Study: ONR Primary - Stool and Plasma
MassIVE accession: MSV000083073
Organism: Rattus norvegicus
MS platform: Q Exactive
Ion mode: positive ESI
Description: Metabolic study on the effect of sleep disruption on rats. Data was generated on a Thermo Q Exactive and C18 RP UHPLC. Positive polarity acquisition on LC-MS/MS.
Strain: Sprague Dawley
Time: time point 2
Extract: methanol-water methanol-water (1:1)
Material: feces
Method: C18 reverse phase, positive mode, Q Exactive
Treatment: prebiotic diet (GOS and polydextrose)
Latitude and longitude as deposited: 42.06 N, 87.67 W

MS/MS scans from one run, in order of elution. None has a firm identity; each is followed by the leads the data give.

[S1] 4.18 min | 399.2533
very strong (above 60% of base peak): [399.252 [C25H35O4+ (precursor)]]
strong (25-60%): [149.096 [C10H13O+], 156.077, 273.148 [C17H21O3+], 381.241]
medium (5-25%): [81.071 [C6H9+], 85.065 [C5H9O+], 95.086 [C7H11+], 105.070 [C8H9+], 107.086 [C8H11+], 110.072, 159.117 [C12H15+], 353.248 [C24H33O2+ (loss of CH2O2)], 363.232 [C25H31O2+ (loss of 2 H2O)]]
-> Ion formula probably C25H35O4+.

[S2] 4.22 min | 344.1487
very strong (above 60% of base peak): [121.065 [C8H9O+], 206.081 [C11H12NO3+], 344.149 [C19H22NO5+ (precursor)]]
strong (25-60%): [180.102 [C10H14NO2+]]
medium (5-25%): [93.070 [C7H9+], 95.086 [C7H11+], 107.086 [C8H11+], 135.116 [C10H15+], 148.076 [C9H10NO+], 159.117 [C12H15+], 161.132 [C12H17+], 192.065 [C10H10NO3+], 224.092 [C11H14NO4+]]
weak (below 5%): [81.070 [C6H9+]]
-> Ion C19H22NO5+, likely [M+H]+ of C19H21NO5; structure open.
Possible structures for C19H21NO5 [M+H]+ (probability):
CCc1cncc(C(=O)OC)c1CC(=O)OCCc1ccc(O)cc1 0.28
something else 0.72

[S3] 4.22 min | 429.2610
very strong (above 60% of base peak): [429.259 [C24H38NaO5+ (precursor)]]
medium (5-25%): [81.070 [C6H9+], 95.086 [C7H11+], 107.086 [C8H11+], 159.117 [C12H15+], 411.291]
weak (below 5%): [93.070 [C7H9+], 109.102 [C8H13+], 119.085 [C9H11+], 121.101 [C9H13+], 133.101 [C10H13+], 145.101 [C11H13+], 180.102, 185.132]
-> Ion C24H38NaO5+, likely [M+Na]+ of C24H38O5; structure open.
Possible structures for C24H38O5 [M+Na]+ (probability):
3-Dehydrocholic acid, CC(CCC(=O)O)C1CCC2C3C(O)CC4CC(=O)CCC4(C)C3CC(O)C12C 0.15
something else 0.85

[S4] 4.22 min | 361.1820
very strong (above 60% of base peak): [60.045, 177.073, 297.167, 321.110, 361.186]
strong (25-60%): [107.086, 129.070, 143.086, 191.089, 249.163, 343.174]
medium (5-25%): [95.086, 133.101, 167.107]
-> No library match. No formula scored well. Neutral losses: CH2O2 + H2O to 297.167. Low-mass fragments fit 143.086 C11H11+, 133.101 C10H13+, 129.070 C10H9+, 107.086 C8H11+, 95.086 C7H11+.

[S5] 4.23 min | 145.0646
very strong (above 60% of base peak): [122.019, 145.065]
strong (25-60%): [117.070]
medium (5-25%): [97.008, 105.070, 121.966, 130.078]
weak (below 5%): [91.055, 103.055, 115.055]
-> Ion formula C10H9O+; adduct and structure open.

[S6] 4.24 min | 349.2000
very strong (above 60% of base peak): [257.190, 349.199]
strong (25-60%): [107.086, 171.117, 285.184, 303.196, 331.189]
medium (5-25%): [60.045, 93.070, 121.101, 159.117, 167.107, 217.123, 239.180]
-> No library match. No formula scored well. Neutral losses: H2O to 331.189, CH2O2 to 303.196, CH2O2 + H2O to 285.184. Low-mass fragments fit 171.117 C13H15+, 159.117 C12H15+, 121.101 C9H13+, 107.086 C8H11+, 93.070 C7H9+.

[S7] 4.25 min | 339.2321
very strong (above 60% of base peak): [144.081, 257.153 [C17H21O2+ (loss of C6H10)], 339.231 [C23H31O2+ (precursor)]]
strong (25-60%): [133.065 [C9H9O+], 321.221 [C23H29O+ (loss of H2O)]]
medium (5-25%): [83.086 [C6H11+], 107.049 [C7H7O+], 137.060 [C8H9O2+], 171.117 [C13H15+], 195.117 [C15H15+], 231.137, 239.144 [C17H19O+], 271.169 [C18H23O2+ (loss of C5H8)], 283.169 [C19H23O2+ (loss of C4H8)]]
-> Ion formula C23H31O2+; adduct and structure open. Another ion of the same compound would help confirm this.

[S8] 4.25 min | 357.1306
very strong (above 60% of base peak): [357.131 [C18H22NaO6+ (precursor)]]
medium (5-25%): [81.070 [C6H9+], 93.071 [C7H9+], 95.086 [C7H11+], 105.070 [C8H9+], 107.086 [C8H11+], 109.101 [C8H13+], 121.101 [C9H13+], 133.101 [C10H13+], 145.101 [C11H13+], 159.117 [C12H15+], 160.120, 321.221, 339.230]
-> Ion formula C18H22NaO6+; adduct and structure open. Another ion of the same compound would help confirm this.

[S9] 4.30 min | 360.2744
very strong (above 60% of base peak): [60.045 [C2H6NO+]]
strong (25-60%): [187.133 [C10H19O3+]]
medium (5-25%): [99.081 [C6H11O+], 109.102 [C8H13+], 121.101 [C9H13+], 142.123 [C8H16NO+], 147.117 [C11H15+], 155.107 [C9H15O2+], 160.133 [C8H18NO2+], 173.117 [C9H17O3+], 269.190, 297.221, 325.216, 360.274 [C19H38NO5+ (precursor)]]
-> Ion C19H38NO5+, likely [M+H]+ of C19H37NO5; structure open.

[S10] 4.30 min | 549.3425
very strong (above 60% of base peak): [300.183 [C18H24N2O2+•]]
strong (25-60%): [299.175 [C18H23N2O2+], 549.340 [C32H45N4O4+ (precursor)]]
medium (5-25%): [301.187, 424.259 [C25H34N3O3+], 425.267]
weak (below 5%): [227.154]
-> Ion C32H45N4O4+, likely [M+H]+ of C32H44N4O4; structure open. A better scan would help confirm this.

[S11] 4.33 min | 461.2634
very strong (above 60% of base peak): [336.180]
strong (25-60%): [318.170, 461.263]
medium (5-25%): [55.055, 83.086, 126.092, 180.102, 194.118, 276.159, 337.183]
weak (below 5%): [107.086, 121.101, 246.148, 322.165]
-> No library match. Formula candidates: C25H37N2O6+ 0.12. Low-mass fragments fit 126.092 C7H12NO+, 83.086 C6H11+.

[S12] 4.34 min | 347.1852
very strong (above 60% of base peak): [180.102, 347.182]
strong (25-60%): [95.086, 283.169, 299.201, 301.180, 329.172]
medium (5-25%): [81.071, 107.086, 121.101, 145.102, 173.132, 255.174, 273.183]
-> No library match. No formula scored well. Neutral losses: CH2O2 to 301.180, CH2O2 + H2O to 283.169. Low-mass fragments fit 173.132 C13H17+, 145.102 C11H13+, 121.101 C9H13+, 107.086 C8H11+, 95.086 C7H11+, 81.071 C6H9+.

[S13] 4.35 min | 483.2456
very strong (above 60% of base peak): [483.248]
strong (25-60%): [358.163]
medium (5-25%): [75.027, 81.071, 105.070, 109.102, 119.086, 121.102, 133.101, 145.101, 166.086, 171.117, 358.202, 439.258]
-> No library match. No formula scored well. Neutral losses: CO2 to 439.258. Low-mass fragments fit 171.117 C13H15+, 145.101 C11H13+, 133.101 C10H13+, 121.102 C9H13+, 119.086 C9H11+, 109.102 C8H13+, 105.070 C8H9+, 81.071 C6H9+.

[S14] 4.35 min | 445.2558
very strong (above 60% of base peak): [445.254 [C24H38NaO6+ (precursor)]]
strong (25-60%): [75.027]
medium (5-25%): [69.070 [C5H9+], 81.071 [C6H9+], 92.053, 95.086 [C7H11+], 105.070 [C8H9+], 107.086 [C8H11+], 109.101 [C8H13+], 121.101 [C9H13+], 157.101 [C12H13+], 159.116 [C12H15+], 209.132 [C16H17+], 353.246 [C22H34NaO2+ (loss of C2H4O4)]]
-> Ion formula probably C24H38NaO6+.

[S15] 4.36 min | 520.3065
very strong (above 60% of base peak): [520.307 [C27H47NNaO5S+ (precursor)]]
strong (25-60%): [456.308 [C26H43NNaO4+ (loss of CH4OS)]]
weak (below 5%): [95.086, 107.086, 122.057 [C5H9NNaO+], 137.060, 289.177 [C16H26NaO3+], 348.217 [C20H30NO4+], 357.242 [C21H34NaO3+], 358.243, 457.313]
-> Ion formula probably C27H47NNaO5S+.
Possible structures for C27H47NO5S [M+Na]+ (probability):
CC(CCC(=O)NCCS(C)=O)C1CCC2C3C(O)CC4CC(O)CCC4(C)C3CC(O)C12C 0.14
something else 0.86

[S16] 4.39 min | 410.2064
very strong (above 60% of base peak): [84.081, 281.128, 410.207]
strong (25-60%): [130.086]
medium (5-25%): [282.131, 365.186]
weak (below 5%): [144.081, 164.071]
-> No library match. No formula scored well. Neutral losses: CH3NO to 365.186. Low-mass fragments fit 130.086 C6H12NO2+, 84.081 C5H10N+. Possible markers: 84.081 (lysine or pipecolate immonium).

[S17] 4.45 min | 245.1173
very strong (above 60% of base peak): [121.065 [C8H9O+], 151.075 [C9H11O2+ (loss of C6H6O)]]
strong (25-60%): [107.049 [C7H7O+], 245.117 [C15H17O3+ (precursor)]]
medium (5-25%): [91.055 [C7H7+], 93.070 [C7H9+], 105.070 [C8H9+], 123.080 [C8H11O+], 139.075 [C8H11O2+], 145.101 [C11H13+], 157.101 [C12H13+ (loss of C3H4O3)], 185.132, 199.148, 227.179]
-> [M+H]+ of C15H16O3; probably Batatasin IV, COc1cc(O)cc(CCc2ccccc2O)c1 or a near isomer.
Possible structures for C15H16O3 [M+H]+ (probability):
Batatasin IV, COc1cc(O)cc(CCc2ccccc2O)c1 0.40
COc1cc(O)cc(CCc2ccc(O)cc2)c1 0.23
batatasin III, COc1cc(O)cc(CCc2cccc(O)c2)c1 0.09
something else 0.28

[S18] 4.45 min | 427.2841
very strong (above 60% of base peak): [75.027, 81.070 [C6H9+], 95.086 [C7H11+], 96.045, 107.086 [C8H11+], 109.101 [C8H13+], 121.101 [C9H13+], 173.096 [C12H13O+]]
strong (25-60%): [119.086 [C9H11+], 145.101 [C11H13+], 147.117 [C11H15+], 159.117 [C12H15+], 191.107 [C12H15O2+], 391.263 [C27H35O2+ (loss of 2 H2O)]]
-> Ion formula C27H39O4+; adduct and structure open.

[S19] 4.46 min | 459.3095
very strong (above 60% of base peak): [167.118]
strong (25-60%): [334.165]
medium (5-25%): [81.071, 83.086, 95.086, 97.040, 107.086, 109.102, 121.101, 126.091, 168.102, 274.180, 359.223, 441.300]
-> Ion formula probably C28H43O5+. A better scan would help confirm this.

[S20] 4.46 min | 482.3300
very strong (above 60% of base peak): [75.027 [C3H7S+]]
strong (25-60%): [337.252 [C24H33O+], 428.299 [C27H42NOS+ (loss of 3 H2O)]]
medium (5-25%): [92.053 [C3H10NS+], 107.086 [C8H11+], 147.117 [C11H15+], 174.094, 185.133 [C14H17+], 209.133 [C16H17+], 213.163 [C16H21+], 227.179, 319.242 [C24H31+], 429.301, 446.308 [C27H44NO2S+ (loss of 2 H2O)]]
-> [M+H]+ of C27H47NO4S; a weak lead is CSCCNC(=O)CCC(C)C1CCC2C3C(O)CC4CC(O)CCC4(C)C3CC(O)C12C or something close to it.
Possible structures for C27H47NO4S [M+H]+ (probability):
CSCCNC(=O)CCC(C)C1CCC2C3C(O)CC4CC(O)CCC4(C)C3CC(O)C12C 0.37
CSCCNC(=O)CCC(C)C1CCC2C3C(O)C(O)C4CC(O)CCC4(C)C3CCC12C 0.14
CSCCNC(=O)CCC(C)C1C(O)CC2C3C(O)CC4CC(O)CCC4(C)C3CCC21C (in silico) 0.03
something else 0.46

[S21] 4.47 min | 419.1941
very strong (above 60% of base peak): [294.110 [C16H17NNaO3+], 313.152 [C16H22N2NaO3+], 419.195 [C23H28N2NaO4+ (precursor)]]
strong (25-60%): [285.185 [C19H25O2+]]
medium (5-25%): [95.086 [C7H11+], 106.050 [C3H8NO3+], 107.086 [C8H11+], 118.050 [C4H8NO3+], 131.086 [C10H11+], 133.101 [C10H13+], 148.073 [C7H11NNaO+], 149.096 [C10H13O+], 286.189, 401.229]
-> Ion C23H28N2NaO4+, likely [M+Na]+ of C23H28N2O4; structure open. A better scan would help confirm this.

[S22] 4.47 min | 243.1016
very strong (above 60% of base peak): [215.143, 243.101 [C15H15O3+ (precursor)]]
strong (25-60%): [119.049 [C8H7O+], 121.065 [C8H9O+], 149.060 [C9H9O2+ (loss of C6H6O)], 163.076 [C10H11O2+ (loss of C5H4O)]]
medium (5-25%): [91.055 [C7H7+], 107.050 [C7H7O+], 133.065 [C9H9O+], 173.096 [C12H13O+ (loss of C3H2O2)], 187.112 [C13H15O+ (loss of C2O2)], 197.132, 199.111, 232.123]
-> Ion formula C15H15O3+; adduct and structure open.

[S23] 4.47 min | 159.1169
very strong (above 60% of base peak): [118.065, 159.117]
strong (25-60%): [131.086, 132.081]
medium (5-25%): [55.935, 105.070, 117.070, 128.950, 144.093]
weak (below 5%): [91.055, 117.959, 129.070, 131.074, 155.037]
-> Ion formula probably C12H15+. Possibly formed in the source.

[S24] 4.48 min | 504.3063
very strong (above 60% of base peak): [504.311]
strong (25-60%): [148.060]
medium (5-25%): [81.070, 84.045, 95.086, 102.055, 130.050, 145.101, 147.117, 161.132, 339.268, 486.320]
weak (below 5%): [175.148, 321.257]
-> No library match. Formula candidates: C27H42N3O6+ 0.45; C23H48NNaO7P+ 0.36. Low-mass fragments fit 147.117 C11H15+, 145.101 C11H13+, 130.050 C5H8NO3+, 102.055 C4H8NO2+, 95.086 C7H11+, 84.045 C4H6NO+, 81.070 C6H9+. Possible markers: 84.045 (glutamate or glutamine fragment).

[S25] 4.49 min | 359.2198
very strong (above 60% of base peak): [359.220 [C20H32NaO4+ (precursor)]]
strong (25-60%): [341.209 [C20H30NaO3+ (loss of H2O)]]
medium (5-25%): [81.070 [C6H9+], 93.070 [C7H9+], 95.086 [C7H11+], 107.086 [C8H11+], 109.102 [C8H13+], 121.065 [C8H9O+], 121.101 [C9H13+], 133.101 [C10H13+], 180.065, 323.198, 341.246, 342.213]
-> Ion formula probably C20H32NaO4+.
Possible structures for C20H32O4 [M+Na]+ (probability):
PGB1, CCCCCC(O)C=CC1=C(CCCCCCC(=O)O)C(=O)CC1 0.26
Prostaglandin A1, CCCCCC(O)C=CC1C=CC(=O)C1CCCCCCC(=O)O 0.12
11-deoxy Prostaglandin E2, CCCCCC(O)C=CC1CCC(=O)C1CC=CCCCC(=O)O 0.04
something else 0.58

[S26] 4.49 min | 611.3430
very strong (above 60% of base peak): [168.102 [C9H14NO2+]]
strong (25-60%): [150.091 [C9H12NO+], 293.186 [C16H25N2O3+]]
medium (5-25%): [108.081 [C7H10N+], 126.091 [C7H12NO+], 275.175 [C16H23N2O2+]]
weak (below 5%): [169.105, 294.189]
-> Ion formula probably C33H47N4O7+.

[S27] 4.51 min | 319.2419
very strong (above 60% of base peak): [319.243 [C24H31+ (precursor)]]
medium (5-25%): [91.055 [C7H7+], 95.086 [C7H11+], 107.086 [C8H11+], 109.102 [C8H13+], 119.086 [C9H11+], 121.101 [C9H13+], 159.117 [C12H15+], 209.133 [C16H17+], 211.148 [C16H19+], 223.148 [C17H19+ (loss of C7H12)], 237.164 [C18H21+ (loss of C6H10)], 263.180 [C20H23+ (loss of C4H8)], 273.221]
-> Ion formula probably C24H31+.

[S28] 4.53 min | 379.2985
very strong (above 60% of base peak): [379.299 [C27H39O+ (precursor)]]
strong (25-60%): [139.050]
medium (5-25%): [81.071 [C6H9+], 95.086 [C7H11+], 107.050 [C7H7O+], 109.102 [C8H13+], 145.101 [C11H13+], 157.101 [C12H13+], 159.117 [C12H15+], 197.133 [C15H17+], 211.148 [C16H19+], 225.164 [C17H21+], 253.195 [C19H25+], 361.290 [C27H37+ (loss of H2O)]]
-> Ion formula C27H39O+; adduct and structure open.

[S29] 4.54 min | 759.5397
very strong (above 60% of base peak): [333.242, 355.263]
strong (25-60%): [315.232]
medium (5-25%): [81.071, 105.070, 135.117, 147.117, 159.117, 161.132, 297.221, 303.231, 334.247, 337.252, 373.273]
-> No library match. No formula scored well. Low-mass fragments fit 161.132 C12H17+, 159.117 C12H15+, 147.117 C11H15+, 135.117 C10H15+, 105.070 C8H9+, 81.071 C6H9+.
